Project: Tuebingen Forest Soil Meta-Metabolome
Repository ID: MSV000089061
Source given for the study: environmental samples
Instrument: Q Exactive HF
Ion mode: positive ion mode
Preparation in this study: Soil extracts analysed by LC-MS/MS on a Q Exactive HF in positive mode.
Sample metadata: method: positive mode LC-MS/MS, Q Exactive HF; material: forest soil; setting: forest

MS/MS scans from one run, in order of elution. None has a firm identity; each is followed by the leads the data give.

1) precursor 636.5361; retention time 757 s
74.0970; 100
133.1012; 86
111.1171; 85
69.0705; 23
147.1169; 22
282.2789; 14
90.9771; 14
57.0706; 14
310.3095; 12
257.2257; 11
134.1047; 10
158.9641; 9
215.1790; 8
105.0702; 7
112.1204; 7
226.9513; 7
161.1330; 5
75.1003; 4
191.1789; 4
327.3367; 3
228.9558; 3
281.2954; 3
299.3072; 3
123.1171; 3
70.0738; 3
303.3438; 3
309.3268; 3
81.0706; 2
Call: By mass alone: 147.1169 C11H15+, 111.1171 C8H15+, 105.0702 C8H9+.

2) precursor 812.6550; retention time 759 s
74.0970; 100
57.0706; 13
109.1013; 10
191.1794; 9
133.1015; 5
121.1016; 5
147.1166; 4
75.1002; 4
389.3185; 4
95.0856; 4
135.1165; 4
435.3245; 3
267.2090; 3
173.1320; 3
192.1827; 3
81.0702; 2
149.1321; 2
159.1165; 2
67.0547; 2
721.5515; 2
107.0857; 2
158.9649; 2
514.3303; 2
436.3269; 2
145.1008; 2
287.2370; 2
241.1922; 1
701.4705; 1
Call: By mass alone: 109.1013 C8H13+.

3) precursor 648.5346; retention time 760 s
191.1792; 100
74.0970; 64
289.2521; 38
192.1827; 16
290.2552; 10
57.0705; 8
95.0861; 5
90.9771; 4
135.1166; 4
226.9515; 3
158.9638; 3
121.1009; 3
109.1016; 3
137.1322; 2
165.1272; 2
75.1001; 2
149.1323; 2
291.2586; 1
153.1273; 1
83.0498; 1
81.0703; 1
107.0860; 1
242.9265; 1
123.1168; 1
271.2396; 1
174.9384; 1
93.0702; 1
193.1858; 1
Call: Tentative formulas, best first: C43H70NO3+ (62% of fragment height). Assuming C43H70NO3+: assigned ions: 289.2521 C20H33O+, 191.1792 C14H23+, 95.0861 C7H11+, 74.0970 C4H12N+, 57.0705 C4H9+.

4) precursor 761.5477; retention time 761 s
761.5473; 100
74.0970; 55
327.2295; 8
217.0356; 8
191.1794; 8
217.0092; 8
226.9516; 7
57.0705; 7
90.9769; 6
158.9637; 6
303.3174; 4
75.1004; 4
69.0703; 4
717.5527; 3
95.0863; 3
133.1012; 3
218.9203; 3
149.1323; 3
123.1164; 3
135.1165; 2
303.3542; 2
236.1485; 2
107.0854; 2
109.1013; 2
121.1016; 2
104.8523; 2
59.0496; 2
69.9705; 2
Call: By mass alone: 149.1323 C11H17+, 74.0970 C4H12N+, 69.0703 C5H9+.

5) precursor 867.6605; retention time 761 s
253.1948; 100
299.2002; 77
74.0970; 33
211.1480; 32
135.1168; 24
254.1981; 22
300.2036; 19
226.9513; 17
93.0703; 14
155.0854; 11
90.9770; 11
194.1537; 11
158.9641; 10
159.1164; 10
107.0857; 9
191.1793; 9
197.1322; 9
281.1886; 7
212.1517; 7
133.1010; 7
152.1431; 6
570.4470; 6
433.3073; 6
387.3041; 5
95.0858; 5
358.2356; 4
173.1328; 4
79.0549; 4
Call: By mass alone: 155.0854 C12H11+, 152.1431 C10H18N+, 107.0857 C8H11+, 93.0703 C7H9+, 74.0970 C4H12N+.

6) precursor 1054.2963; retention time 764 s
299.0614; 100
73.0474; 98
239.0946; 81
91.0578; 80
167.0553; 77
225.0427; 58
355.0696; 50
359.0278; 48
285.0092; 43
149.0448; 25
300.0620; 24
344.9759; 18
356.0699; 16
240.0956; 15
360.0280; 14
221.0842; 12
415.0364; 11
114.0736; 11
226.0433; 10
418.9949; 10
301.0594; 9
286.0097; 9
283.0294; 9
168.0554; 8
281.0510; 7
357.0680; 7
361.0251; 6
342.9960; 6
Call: Reads as siloxane background ion. (p = 0.95)

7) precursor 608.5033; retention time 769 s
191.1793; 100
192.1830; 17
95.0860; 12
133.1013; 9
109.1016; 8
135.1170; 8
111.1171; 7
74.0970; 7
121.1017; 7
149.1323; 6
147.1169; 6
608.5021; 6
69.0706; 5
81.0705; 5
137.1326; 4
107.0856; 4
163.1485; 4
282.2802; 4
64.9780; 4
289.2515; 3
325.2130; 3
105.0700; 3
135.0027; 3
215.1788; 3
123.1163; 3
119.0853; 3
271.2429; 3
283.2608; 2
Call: Ion C40H66NO3+, likely [M+NH4]+ of C40H62O3; structure open. (p = 0.79).
Annotated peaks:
  608.5021: C40H66NO3+ (precursor)
  191.1793: C14H23+
  149.1323: C11H17+
  147.1169: C11H15+
  137.1326: C10H17+
  111.1171: C8H15+
  109.1016: C8H13+
  107.0856: C8H11+
  95.0860: C7H11+
  81.0705: C6H9+
  69.0706: C5H9+

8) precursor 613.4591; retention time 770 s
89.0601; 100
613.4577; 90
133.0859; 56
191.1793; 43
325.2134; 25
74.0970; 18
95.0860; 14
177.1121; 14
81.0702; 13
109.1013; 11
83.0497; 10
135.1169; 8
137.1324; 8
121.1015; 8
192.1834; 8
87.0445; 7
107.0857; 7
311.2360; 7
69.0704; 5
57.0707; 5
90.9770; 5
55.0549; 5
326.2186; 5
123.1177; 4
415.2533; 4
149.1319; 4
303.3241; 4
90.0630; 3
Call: Ion C40H62NaO3+, likely [M+Na]+ of C40H62O3; structure open. This ion alone may not settle the call. (p = 0.76).
Annotated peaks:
  613.4577: C40H62NaO3+ (precursor)
  325.2134: C20H30NaO2+
  191.1793: C14H23+
  137.1324: C10H17+
  123.1177: C9H15+
  109.1013: C8H13+
  107.0857: C8H11+
  95.0860: C7H11+
  87.0445: C4H7O2+
  83.0497: C5H7O+
  81.0702: C6H9+
  69.0704: C5H9+
  57.0707: C4H9+
  55.0549: C4H7+

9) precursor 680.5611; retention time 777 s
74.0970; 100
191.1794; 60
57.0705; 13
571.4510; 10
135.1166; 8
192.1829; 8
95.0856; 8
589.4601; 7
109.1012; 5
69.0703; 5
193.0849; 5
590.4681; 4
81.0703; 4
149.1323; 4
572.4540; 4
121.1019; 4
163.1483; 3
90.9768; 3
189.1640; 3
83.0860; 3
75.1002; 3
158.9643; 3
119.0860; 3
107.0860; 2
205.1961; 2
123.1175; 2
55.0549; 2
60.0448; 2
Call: By mass alone: 109.1012 C8H13+, 95.0856 C7H11+.

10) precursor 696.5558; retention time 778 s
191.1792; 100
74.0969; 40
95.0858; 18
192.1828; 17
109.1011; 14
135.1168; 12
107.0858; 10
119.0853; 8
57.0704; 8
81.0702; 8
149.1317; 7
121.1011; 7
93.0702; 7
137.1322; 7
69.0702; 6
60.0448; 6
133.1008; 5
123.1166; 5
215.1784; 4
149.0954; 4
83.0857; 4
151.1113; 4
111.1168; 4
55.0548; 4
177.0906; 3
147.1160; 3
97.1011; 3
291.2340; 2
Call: Tentative formulas, best first: C44H74NO5+ (76% of fragment height). Assuming C44H74NO5+: assigned ions: 191.1792 C14H23+, 149.1317 C11H17+, 137.1322 C10H17+, 123.1166 C9H15+, 119.0853 C9H11+, 109.1011 C8H13+, 107.0858 C8H11+, 95.0858 C7H11+, 93.0702 C7H9+, 81.0702 C6H9+, 69.0702 C5H9+, 57.0704 C4H9+.

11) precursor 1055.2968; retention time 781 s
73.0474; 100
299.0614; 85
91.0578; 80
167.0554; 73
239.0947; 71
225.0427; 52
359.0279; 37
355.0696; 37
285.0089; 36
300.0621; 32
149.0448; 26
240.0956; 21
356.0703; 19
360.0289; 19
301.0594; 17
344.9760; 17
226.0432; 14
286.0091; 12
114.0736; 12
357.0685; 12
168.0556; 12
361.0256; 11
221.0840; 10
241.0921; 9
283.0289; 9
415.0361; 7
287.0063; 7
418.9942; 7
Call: Reads as siloxane background ion. (p = 0.95)

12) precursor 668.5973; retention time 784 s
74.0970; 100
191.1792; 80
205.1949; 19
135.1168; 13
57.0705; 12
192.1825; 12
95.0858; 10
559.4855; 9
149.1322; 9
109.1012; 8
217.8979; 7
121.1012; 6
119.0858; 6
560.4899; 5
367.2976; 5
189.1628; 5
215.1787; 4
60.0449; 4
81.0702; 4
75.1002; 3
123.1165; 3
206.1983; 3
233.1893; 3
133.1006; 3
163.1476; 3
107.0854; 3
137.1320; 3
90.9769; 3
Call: Tentative formulas, best first: C44H78NO3+ (66% of fragment height). Assuming C44H78NO3+: peaks explained: 215.1787 C16H23+, 205.1949 C15H25+, 191.1792 C14H23+, 149.1322 C11H17+, 119.0858 C9H11+, 109.1012 C8H13+, 95.0858 C7H11+, 57.0705 C4H9+.

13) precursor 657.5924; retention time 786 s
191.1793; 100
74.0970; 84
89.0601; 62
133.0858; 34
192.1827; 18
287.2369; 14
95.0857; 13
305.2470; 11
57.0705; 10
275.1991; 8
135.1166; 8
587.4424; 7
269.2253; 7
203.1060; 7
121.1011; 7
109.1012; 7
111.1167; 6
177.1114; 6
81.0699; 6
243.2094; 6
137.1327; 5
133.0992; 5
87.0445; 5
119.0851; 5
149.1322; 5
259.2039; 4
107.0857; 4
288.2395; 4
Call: By mass alone: 137.1327 C10H17+, 111.1167 C8H15+, 109.1012 C8H13+, 95.0857 C7H11+, 89.0601 C4H9O2+, 81.0699 C6H9+, 74.0970 C4H12N+. Commonly read as 89.0601 (polyethylene glycol unit), though other structures fit.

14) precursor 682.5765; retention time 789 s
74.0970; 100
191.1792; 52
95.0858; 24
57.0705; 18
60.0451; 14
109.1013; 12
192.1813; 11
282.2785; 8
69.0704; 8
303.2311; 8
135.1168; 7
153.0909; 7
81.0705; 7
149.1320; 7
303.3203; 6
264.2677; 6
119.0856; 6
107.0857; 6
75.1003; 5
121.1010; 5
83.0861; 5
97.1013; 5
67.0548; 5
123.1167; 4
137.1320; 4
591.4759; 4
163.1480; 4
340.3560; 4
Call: Tentative formulas, best first: C44H76NO4+ (58% of fragment height). Assuming C44H76NO4+: peaks explained: 282.2785 C18H36NO+, 191.1792 C14H23+, 153.0909 C9H13O2+, 149.1320 C11H17+, 137.1320 C10H17+, 123.1167 C9H15+, 119.0856 C9H11+, 109.1013 C8H13+, 107.0857 C8H11+, 97.1013 C7H13+, 95.0858 C7H11+, 83.0861 C6H11+, 81.0705 C6H9+, 69.0704 C5H9+, 67.0548 C5H7+, 57.0705 C4H9+.

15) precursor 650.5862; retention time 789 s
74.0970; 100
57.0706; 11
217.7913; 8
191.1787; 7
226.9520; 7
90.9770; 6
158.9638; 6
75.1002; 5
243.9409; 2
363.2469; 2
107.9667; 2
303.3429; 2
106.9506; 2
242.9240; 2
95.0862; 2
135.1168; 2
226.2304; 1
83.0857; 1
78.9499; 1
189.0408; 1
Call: By mass alone: 74.0970 C4H12N+. Tentative formulas, best first: C44H76NO2+ (28% of fragment height).

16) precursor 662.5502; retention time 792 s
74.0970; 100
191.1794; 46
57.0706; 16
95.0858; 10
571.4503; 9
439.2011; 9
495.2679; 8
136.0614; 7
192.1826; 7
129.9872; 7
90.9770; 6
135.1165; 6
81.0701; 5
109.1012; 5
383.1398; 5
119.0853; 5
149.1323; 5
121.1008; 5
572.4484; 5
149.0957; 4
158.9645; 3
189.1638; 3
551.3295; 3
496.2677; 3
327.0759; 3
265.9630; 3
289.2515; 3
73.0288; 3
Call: By mass alone: 119.0853 C9H11+, 109.1012 C8H13+, 95.0858 C7H11+, 81.0701 C6H9+.

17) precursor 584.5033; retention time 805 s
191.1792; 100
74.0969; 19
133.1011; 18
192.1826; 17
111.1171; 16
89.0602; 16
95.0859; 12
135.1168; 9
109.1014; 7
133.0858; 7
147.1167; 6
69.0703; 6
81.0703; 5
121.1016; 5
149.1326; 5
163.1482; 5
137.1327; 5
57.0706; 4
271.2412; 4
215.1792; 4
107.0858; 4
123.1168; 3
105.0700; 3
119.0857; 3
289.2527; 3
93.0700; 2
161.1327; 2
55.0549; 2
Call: Tentative formulas, best first: C38H66NO3+ (87% of fragment height). Assuming C38H66NO3+: peaks explained: 215.1792 C16H23+, 191.1792 C14H23+, 163.1482 C12H19+, 149.1326 C11H17+, 147.1167 C11H15+, 137.1327 C10H17+, 111.1171 C8H15+, 109.1014 C8H13+, 95.0859 C7H11+, 81.0703 C6H9+, 74.0969 C4H12N+, 69.0703 C5H9+, 57.0706 C4H9+.

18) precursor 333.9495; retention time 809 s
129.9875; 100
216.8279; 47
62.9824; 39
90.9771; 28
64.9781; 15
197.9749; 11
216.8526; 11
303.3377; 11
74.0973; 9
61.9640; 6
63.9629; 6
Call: Reads as inorganic or metal-containing ion. (p = 0.80)

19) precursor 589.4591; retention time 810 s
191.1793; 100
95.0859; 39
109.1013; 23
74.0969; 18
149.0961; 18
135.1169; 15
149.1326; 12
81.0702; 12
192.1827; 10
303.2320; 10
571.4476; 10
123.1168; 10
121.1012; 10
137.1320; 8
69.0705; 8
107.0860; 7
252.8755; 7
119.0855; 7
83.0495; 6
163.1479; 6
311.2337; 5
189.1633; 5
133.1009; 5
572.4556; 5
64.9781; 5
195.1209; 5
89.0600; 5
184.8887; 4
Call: Ion C40H61O3+, likely [M+H]+ of C40H60O3; structure open. (p = 0.80).
Annotated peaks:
  303.2320: C20H31O2+
  191.1793: C14H23+
  189.1633: C14H21+
  163.1479: C12H19+
  149.1326: C11H17+
  149.0961: C10H13O+
  137.1320: C10H17+
  123.1168: C9H15+
  119.0855: C9H11+
  109.1013: C8H13+
  107.0860: C8H11+
  95.0859: C7H11+
  83.0495: C5H7O+
  81.0702: C6H9+
  69.0705: C5H9+
